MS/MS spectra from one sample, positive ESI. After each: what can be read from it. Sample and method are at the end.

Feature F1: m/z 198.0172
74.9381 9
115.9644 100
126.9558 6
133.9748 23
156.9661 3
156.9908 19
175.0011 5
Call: Likely inorganic or metal-containing ion. Estimated probability 0.80. Retention time: 947 s.

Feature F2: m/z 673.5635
55.0549 7 C4H7+
69.0704 12 C5H9+
79.0548 8 C6H7+
83.0860 8 C6H11+
109.1013 7 C8H13+
208.2060 77 C14H26N+
364.3571 30
530.5301 71 C36H68NO+
548.4939 8
548.5400 100 C36H70NO2+
Call: Likely formula C38H77N2O5P ([M+H]+, ion C38H78N2O5P+). Estimated probability 0.81. Retention time: 948 s.
Candidates for C38H77N2O5P [M+H]+, with the chance of each: 15% CCCCCCCCCCCC=CC(O)C(COP(=O)(O)CCN)NC(=O)CCCCCCCCCCCCCCCCCCC (in silico); 3% CCCCCCCCCC=CC(O)C(COP(=O)(O)CCN)NC(=O)CCCCCCCCCCCCCCCCCCCCC (in silico); 82% none of these

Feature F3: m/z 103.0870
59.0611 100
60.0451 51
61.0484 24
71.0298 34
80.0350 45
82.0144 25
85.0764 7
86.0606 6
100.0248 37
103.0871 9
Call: Likely formula C4H10N2O ([M+H]+, ion C4H11N2O+). Some main peaks are unassigned, so the spectrum may be mixed. Retention time: 948 s.

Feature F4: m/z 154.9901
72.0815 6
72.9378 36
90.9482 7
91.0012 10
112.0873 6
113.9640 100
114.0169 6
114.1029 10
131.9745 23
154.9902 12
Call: Probably not a sample metabolite as such: iron adduct ion, FeC4H7N2O+. Estimated probability 0.91. Retention time: 949 s.

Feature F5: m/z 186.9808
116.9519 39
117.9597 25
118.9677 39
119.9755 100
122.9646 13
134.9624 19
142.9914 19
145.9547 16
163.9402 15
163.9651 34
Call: Likely inorganic or metal-containing ion. Estimated probability 0.80. Retention time: 949 s.

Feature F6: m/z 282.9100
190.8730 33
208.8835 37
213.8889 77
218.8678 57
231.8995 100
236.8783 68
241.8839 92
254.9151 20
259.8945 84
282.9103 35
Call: Likely inorganic or metal-containing ion. Estimated probability 0.80. Retention time: 950 s.

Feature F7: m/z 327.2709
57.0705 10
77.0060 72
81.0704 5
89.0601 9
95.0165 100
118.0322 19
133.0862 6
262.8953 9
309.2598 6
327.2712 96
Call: Small ions: 89.0601 C4H9O2+, 81.0704 C6H9+, 57.0705 C4H9+. No formula scored well. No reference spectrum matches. Retention time: 950 s.

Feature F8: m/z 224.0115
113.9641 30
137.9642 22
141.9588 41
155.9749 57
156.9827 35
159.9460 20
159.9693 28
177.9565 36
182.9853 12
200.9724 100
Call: Likely inorganic or metal-containing ion. Estimated probability 0.80. Retention time: 950 s.

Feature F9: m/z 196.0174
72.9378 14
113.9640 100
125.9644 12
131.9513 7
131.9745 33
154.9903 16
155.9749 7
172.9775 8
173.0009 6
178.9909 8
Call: Likely inorganic or metal-containing ion. Estimated probability 0.80. Retention time: 951 s.

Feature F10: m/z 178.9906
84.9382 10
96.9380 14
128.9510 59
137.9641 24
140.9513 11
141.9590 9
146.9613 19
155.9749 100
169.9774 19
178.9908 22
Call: Likely inorganic or metal-containing ion. Estimated probability 0.80. Retention time: 951 s.

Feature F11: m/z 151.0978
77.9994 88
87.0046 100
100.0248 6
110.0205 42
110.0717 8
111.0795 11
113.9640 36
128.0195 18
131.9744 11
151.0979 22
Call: Composition C7H11N4+; not identified further. A better scan would help confirm this. Some main peaks are unassigned, so the spectrum may be mixed. Retention time: 951 s.

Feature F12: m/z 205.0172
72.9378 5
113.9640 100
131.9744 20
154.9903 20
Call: Likely inorganic or metal-containing ion. Estimated probability 0.80. Retention time: 952 s.

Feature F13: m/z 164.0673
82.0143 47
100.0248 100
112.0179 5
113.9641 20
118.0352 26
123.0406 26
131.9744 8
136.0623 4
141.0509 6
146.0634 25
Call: Probably not a sample metabolite as such: magnesium adduct ion, MgC6H10N3O+. Estimated probability 0.56. Retention time: 954 s.

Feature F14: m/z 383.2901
83.0610 6 C4H7N2+
84.0450 19 C4H6NO+
129.0660 17 C5H9N2O2+
130.0501 100 C5H8NO3+
147.0765 14 C5H11N2O3+
215.7677 8
254.2472 7
351.2923 39
351.7943 13
362.8003 13
Call: Likely formula C21H38N2O4 ([M+H]+, ion C21H39N2O4+). Estimated probability 0.86. Retention time: 955 s.

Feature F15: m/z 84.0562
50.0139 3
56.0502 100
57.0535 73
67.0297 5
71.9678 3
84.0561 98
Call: Likely formula C3H5N3 ([M+H]+, ion C3H6N3+). Retention time: 955 s.

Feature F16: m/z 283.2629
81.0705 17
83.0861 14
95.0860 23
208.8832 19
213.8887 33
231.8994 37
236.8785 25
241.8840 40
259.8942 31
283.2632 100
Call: Tentative composition C18H35O2+. Retention time: 956 s.

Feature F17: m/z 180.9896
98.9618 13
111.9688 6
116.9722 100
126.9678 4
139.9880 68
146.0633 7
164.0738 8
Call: Likely inorganic or metal-containing ion. Estimated probability 0.80. Retention time: 958 s.

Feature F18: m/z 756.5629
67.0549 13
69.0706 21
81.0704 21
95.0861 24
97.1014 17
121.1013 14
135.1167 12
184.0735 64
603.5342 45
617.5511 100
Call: Small ions: 135.1167 C10H15+, 121.1013 C9H13+, 97.1014 C7H13+, 95.0861 C7H11+, 81.0704 C6H9+, 69.0706 C5H9+, 67.0549 C5H7+. No formula scored well. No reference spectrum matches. Retention time: 958 s.

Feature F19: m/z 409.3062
81.0704 16 C6H9+
83.0608 20 C4H7N2+
84.0450 28 C4H6NO+
101.0713 11 C4H9N2O+
129.0661 66 C5H9N2O2+
130.0501 100 C5H8NO3+
147.0765 68 C5H11N2O3+
245.2264 15 C18H29+
263.2363 28
317.1780 18
Call: Tentatively the lipid FA 18:2 amide of glutamine (C23H40N2O4, [M+H]+). Estimated probability 0.53. Retention time: 960 s.

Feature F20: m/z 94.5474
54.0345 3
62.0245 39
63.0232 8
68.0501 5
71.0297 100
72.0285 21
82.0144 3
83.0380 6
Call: No formula scored well. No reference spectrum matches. Retention time: 961 s.

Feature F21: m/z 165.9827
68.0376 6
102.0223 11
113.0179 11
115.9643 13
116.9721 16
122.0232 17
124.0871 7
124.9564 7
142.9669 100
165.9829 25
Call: Likely inorganic or metal-containing ion. Estimated probability 0.80. Retention time: 961 s.

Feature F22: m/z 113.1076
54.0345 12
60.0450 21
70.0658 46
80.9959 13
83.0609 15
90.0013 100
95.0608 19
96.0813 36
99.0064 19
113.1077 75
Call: Likely formula C6H12N2 ([M+H]+, ion C6H13N2+). Retention time: 962 s.

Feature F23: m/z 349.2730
123.0807 7 C8H11O+
179.1432 38 C12H19O+
193.1581 4
293.2105 12
331.2626 6
349.2736 100 precursor
Call: Tentatively 12,15-Epoxy-13,14-dimethyleicosa-10,12,14-trienoic acid, CCCCCc1oc(C=CCCCCCCCCC(=O)O)c(C)c1C or a related isomer (C22H36O3, [M+H]+). Estimated probability 0.50. Retention time: 962 s.
Candidates for C22H36O3 [M+H]+, with the chance of each: 36% 12,15-Epoxy-13,14-dimethyleicosa-10,12,14-trienoic acid, CCCCCc1oc(C=CCCCCCCCCC(=O)O)c(C)c1C; 64% none of these

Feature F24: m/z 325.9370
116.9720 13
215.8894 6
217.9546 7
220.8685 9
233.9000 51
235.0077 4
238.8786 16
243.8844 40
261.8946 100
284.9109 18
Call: Likely inorganic or metal-containing ion. Estimated probability 0.80. Retention time: 962 s.

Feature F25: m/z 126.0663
59.0611 100 C2H7N2+
68.0502 76 C4H6N+
70.0657 24 C4H8N+
83.0608 10 C4H7N2+
83.0861 19
84.0560 10 C3H6N3+
85.0767 42
86.0845 13
109.0764 60
126.0665 44 precursor
Call: Likely formula C5H7N3O ([M+H]+, ion C5H8N3O+). Estimated probability 0.76. Retention time: 964 s.

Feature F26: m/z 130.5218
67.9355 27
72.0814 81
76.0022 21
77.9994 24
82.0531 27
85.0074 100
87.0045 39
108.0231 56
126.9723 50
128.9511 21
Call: No formula scored well. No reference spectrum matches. Retention time: 964 s.

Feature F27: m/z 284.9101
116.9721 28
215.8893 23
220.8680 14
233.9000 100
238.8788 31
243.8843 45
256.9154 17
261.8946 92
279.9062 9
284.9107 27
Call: Likely inorganic or metal-containing ion. Estimated probability 0.80. Retention time: 965 s.

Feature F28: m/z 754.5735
57.0342 26 C3H5O+
57.0706 55 C4H9+
71.0862 64 C5H11+
75.0448 4 C3H7O2+
85.1018 44 C6H13+
99.1174 6 C7H15+
184.0730 8
269.2263 4 C20H29+
330.2794 8 C22H36NO+
613.5552 100 C41H73O3+
Call: Tentative composition C43H81NO7P+. Estimated probability 0.86. Retention time: 965 s.

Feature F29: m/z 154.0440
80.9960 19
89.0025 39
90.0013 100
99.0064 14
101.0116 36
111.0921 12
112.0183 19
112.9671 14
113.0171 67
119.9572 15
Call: No formula scored well. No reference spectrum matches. Retention time: 966 s.

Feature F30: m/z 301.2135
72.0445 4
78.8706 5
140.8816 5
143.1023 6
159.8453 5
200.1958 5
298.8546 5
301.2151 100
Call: Composition C18H30NaO2+; not identified further. Another ion of the same compound would help confirm this. Retention time: 969 s.

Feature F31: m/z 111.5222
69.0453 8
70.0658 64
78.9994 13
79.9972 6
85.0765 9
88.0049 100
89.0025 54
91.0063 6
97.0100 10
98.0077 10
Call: No formula scored well. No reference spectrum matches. Retention time: 969 s.

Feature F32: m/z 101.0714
56.0501 4
58.0294 4
59.0611 100 C2H7N2+
60.0451 36 C2H6NO+
83.0610 5 C4H7N2+
101.0713 18 precursor
Call: Tentative composition C4H9N2O+. Estimated probability 0.88. Retention time: 971 s.

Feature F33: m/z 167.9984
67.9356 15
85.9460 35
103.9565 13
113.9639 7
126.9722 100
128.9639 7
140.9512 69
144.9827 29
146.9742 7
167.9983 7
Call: Likely inorganic or metal-containing ion. Estimated probability 0.80. Retention time: 975 s.

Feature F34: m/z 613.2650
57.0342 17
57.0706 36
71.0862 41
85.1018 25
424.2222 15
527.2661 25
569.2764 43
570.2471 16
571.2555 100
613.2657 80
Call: Neutral losses: C2H2O to 571.2555, CO2 to 569.2764, C3H2O3 to 527.2661. Small ions: 85.1018 C6H13+, 71.0862 C5H11+, 57.0706 C4H9+, 57.0342 C3H5O+. No formula scored well. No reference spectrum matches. Retention time: 975 s.

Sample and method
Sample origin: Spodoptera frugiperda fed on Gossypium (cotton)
MS platform: Q Exactive
Preparation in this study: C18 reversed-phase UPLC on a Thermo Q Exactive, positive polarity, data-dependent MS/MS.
Material: larval midgut content
Method: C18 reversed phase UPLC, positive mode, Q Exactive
Study: Massive Cotton pos gutcontent faeces
